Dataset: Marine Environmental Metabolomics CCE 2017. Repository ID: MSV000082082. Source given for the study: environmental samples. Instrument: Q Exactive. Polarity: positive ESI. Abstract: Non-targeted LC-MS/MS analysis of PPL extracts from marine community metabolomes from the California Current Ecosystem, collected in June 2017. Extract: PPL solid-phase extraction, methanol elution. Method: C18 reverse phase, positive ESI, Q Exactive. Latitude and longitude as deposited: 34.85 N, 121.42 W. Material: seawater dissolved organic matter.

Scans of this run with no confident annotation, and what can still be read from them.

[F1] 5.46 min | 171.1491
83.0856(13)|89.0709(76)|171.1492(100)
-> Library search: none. No formula scored well. By mass alone: 89.0709 C3H9N2O+, 83.0856 C6H11+.

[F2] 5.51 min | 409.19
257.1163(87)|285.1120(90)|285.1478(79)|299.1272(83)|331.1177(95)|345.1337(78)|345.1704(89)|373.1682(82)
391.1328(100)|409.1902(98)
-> Reads as calcium adduct ion (CaC17H36NO5Cl+). (p = 0.70)

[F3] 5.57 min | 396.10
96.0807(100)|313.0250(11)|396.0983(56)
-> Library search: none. No formula scored well. By mass alone: 96.0807 C6H10N+.

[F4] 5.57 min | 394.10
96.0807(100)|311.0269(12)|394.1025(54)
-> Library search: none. No formula scored well. By mass alone: 96.0807 C6H10N+.

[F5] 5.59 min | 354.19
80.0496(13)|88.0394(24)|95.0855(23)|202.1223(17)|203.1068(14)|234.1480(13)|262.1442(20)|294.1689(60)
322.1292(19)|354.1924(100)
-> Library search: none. No formula scored well. By mass alone: 95.0855 C7H11+, 88.0394 C3H6NO2+, 80.0496 C5H6N+.

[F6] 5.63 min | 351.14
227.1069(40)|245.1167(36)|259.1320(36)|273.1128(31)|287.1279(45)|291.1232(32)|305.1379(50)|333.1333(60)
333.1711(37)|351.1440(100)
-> Reads as calcium adduct ion (CaC18H28O2Cl+). (p = 0.52)

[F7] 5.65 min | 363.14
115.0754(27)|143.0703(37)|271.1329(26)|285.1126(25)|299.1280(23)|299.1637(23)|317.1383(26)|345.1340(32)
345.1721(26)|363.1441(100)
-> Reads as calcium adduct ion (CaC17H27N2O2S+). (p = 0.54)

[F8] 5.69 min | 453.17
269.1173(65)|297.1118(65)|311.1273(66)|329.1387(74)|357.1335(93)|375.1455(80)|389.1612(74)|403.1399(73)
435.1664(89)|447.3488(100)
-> Reads as metal adduct ion. (p = 0.63)

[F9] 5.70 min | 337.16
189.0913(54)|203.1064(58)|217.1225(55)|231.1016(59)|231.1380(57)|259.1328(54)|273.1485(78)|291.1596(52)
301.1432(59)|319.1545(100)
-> Reads as calcium adduct ion (CaC13H31NO4S+). (p = 0.67)

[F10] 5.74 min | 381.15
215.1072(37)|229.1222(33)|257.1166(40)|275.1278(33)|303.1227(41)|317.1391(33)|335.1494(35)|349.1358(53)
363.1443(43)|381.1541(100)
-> Reads as calcium adduct ion (CaC14H31NO6S+). (p = 0.60)

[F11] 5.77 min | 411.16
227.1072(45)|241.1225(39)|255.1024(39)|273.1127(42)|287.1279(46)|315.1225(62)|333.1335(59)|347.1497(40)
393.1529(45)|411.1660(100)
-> Reads as calcium adduct ion (CaC15H33NO7S+). (p = 0.72)

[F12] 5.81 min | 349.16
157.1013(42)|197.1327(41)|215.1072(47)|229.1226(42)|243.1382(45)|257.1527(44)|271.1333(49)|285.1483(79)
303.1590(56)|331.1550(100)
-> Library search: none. No formula scored well.

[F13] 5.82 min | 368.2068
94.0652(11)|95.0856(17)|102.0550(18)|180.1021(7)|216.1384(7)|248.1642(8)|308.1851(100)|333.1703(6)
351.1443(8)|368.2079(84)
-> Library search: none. No formula scored well. By mass alone: 102.0550 C4H8NO2+, 95.0856 C7H11+, 94.0652 C6H8N+.

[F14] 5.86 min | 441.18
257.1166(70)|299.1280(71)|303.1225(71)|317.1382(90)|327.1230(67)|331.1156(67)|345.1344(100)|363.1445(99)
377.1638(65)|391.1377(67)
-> Reads as calcium adduct ion (CaC17H36NO7Cl+). (p = 0.68)

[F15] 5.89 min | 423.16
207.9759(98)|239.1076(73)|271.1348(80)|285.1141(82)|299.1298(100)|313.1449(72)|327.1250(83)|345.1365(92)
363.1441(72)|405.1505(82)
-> Reads as calcium adduct ion (CaC16H33NO7S+). (p = 0.82)
